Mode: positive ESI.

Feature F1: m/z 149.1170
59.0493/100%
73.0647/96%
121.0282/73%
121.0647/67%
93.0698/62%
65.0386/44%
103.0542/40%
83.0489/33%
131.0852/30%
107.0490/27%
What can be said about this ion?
C7H17O3+; most likely C7H16O3 as [M+H]+. No structure assigned. Elutes at 1.5 min.

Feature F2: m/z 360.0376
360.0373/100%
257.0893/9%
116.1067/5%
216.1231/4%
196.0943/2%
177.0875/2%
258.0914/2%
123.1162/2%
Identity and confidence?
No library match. No formula scored well. Small ions: 123.1162 C9H15+, 116.1067 C6H14NO+. Elutes at 1.5 min.

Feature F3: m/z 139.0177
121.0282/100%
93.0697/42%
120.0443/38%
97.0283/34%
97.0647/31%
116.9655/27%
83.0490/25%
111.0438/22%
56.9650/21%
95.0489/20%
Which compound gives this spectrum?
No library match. No formula scored well. Elutes at 1.5 min.

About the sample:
Organism: Alternaria
Acquired on: Q Exactive
Method: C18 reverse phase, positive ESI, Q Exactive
Time: 3 weeks
Extract: ethyl acetate
Material: fungal culture extract
Data set: Chemical and Genetic Fungal Diversity
Tags: LCMS, ALTERNARIA
Accession: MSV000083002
